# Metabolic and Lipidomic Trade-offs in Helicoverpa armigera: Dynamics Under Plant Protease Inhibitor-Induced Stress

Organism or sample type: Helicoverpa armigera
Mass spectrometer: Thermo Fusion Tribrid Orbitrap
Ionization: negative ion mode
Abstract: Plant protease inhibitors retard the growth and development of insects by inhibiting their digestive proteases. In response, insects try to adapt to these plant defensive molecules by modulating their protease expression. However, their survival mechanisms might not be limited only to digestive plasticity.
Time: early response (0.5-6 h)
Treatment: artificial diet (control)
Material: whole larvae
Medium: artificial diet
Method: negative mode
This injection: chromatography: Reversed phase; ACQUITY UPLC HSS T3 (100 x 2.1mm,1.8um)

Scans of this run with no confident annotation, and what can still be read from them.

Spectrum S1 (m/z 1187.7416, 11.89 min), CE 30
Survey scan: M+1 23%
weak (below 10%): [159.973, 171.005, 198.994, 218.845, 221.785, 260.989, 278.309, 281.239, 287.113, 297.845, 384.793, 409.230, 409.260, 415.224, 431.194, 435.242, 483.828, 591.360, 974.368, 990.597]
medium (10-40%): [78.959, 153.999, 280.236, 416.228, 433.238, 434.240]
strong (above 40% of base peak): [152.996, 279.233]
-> Best ion formula, uncertain: C63H111O16P2-. The selected precursor is its M+2 isotope peak.

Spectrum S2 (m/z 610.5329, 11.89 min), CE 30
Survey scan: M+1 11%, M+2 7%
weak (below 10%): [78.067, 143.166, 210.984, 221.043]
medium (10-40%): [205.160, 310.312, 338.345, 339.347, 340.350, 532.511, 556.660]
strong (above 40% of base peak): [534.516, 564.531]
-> Best ion formula, uncertain: C37H70NO5-. The selected precursor is its M+2 isotope peak.

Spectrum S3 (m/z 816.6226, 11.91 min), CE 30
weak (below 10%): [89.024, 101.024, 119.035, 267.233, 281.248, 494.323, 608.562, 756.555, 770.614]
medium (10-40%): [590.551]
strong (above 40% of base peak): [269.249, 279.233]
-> Best ion formula, uncertain: C45H86NO11-. The spectrum may be mixed.
Peak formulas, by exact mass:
  770.614 C44H84NO9-
  608.562 C38H74NO4-
  590.551 C38H72NO3-
  281.248 C18H33O2-
  279.233 C18H31O2-
  269.249 C17H33O2-
  119.035 C4H7O4-
  101.024 C4H5O3-
  89.024 C3H5O3-

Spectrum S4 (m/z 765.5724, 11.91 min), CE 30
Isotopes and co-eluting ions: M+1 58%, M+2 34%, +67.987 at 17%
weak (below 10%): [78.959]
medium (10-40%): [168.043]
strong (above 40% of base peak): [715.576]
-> Best ion formula, uncertain: C41H83ClN2O6P-.

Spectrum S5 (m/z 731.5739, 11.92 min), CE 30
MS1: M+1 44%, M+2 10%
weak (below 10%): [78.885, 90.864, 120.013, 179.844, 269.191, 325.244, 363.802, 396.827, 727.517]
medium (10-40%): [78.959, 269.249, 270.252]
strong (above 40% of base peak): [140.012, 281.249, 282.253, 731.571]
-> Tentatively the lipid PE-Cer 38:1;O3 (C40H81N2O7P, [M-H]-).
Peak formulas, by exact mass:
  731.571 C40H80N2O7P- (precursor)
  281.249 C18H33O2-
  269.249 C17H33O2-
  269.191 C19H25O-
  140.012 C2H7NO4P-
  78.959 O3P-

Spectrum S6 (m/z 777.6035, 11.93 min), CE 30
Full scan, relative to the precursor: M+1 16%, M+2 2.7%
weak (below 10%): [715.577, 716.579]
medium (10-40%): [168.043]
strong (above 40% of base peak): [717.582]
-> Probably SM 36:1;O2, C41H83N2O6P, as [M+HCOO]-. The selected precursor is its M+2 isotope peak.

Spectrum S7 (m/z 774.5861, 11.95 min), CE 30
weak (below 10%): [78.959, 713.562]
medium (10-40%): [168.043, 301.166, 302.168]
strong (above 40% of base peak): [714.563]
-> Tentatively the lipid SM 36:2;O2 (C41H81N2O6P, [M+HCOO]-). The selected precursor is its M+1 isotope peak.

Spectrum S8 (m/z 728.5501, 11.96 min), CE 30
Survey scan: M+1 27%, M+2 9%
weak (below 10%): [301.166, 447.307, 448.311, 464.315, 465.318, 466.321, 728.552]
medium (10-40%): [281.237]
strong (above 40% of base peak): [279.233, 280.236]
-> Composition C41H77NO7P-; not identified further. Likely class: Glycerophospholipids. The selected precursor is its M+2 isotope peak.

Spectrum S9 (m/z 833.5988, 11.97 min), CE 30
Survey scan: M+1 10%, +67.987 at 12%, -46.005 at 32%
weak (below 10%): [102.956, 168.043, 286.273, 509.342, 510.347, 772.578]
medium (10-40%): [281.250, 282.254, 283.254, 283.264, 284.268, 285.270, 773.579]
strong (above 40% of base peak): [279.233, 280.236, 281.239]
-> Best ion formula, uncertain: C44H86N2O10P-. This ion alone may not settle the call.
Peak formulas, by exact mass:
  773.579 C42H82N2O8P-
  283.264 C18H35O2-
  281.250 C18H33O2-
  279.233 C18H31O2-
  168.043 C4H11NO4P-

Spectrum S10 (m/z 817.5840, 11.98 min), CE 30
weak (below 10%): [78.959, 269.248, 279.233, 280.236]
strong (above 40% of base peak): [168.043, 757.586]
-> Best ion formula, uncertain: C44H83NO10P-. The selected precursor is its M+1 isotope peak. The spectrum may be mixed.

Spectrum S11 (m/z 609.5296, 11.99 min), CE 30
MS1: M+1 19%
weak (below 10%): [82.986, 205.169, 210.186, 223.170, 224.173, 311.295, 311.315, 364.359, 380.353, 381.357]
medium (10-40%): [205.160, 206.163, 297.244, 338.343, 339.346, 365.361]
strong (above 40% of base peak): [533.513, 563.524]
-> Best ion formula, uncertain: C37H70NO5-. The selected precursor is its M+1 isotope peak.

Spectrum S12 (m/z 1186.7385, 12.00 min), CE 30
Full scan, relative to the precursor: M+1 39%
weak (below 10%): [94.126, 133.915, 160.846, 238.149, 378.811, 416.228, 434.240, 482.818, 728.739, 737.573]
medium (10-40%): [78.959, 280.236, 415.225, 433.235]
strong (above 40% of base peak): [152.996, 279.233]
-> Best ion formula, uncertain: C63H111O16P2-. The selected precursor is its M+1 isotope peak.

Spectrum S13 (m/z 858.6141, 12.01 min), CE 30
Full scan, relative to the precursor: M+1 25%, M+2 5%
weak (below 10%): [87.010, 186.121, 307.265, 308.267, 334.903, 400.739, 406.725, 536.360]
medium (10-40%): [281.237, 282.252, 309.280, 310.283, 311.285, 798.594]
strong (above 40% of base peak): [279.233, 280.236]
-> Composition C47H87NO10P-; not identified further. The selected precursor is its M+2 isotope peak.

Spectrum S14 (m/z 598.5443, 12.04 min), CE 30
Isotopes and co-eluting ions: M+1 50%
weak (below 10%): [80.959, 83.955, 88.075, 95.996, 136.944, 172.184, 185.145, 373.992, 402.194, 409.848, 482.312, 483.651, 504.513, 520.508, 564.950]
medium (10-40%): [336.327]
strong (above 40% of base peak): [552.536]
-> Likely inorganic or metal-containing ion.

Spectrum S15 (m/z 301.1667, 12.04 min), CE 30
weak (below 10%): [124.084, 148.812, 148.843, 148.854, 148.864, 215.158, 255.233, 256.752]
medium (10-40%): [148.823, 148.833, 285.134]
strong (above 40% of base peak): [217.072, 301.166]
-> Tentative formulas, best first: C15H25O6- (score 0.15, explains 36%). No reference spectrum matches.

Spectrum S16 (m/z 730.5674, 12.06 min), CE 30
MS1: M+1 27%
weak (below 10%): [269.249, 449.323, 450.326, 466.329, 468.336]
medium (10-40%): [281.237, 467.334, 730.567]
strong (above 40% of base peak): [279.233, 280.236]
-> Best ion formula, uncertain: C41H79NO7P-. The selected precursor is its M+2 isotope peak.

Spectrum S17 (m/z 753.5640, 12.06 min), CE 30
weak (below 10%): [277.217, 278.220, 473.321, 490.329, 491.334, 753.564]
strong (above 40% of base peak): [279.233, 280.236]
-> Tentatively the lipid PE O-38:4 (C43H80NO7P, [M-H]-). The selected precursor is its M+1 isotope peak.

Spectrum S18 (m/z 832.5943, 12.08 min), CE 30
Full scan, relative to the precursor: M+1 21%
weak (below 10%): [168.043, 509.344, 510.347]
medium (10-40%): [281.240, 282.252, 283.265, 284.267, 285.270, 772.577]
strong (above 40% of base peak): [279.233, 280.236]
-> Best ion formula, uncertain: C45H85NO10P-. The selected precursor is its M+2 isotope peak.

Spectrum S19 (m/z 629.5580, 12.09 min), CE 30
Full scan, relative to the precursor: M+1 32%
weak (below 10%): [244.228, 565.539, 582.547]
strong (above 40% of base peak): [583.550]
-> Composition C37H74NO6-; not identified further. The selected precursor is its M+1 isotope peak.
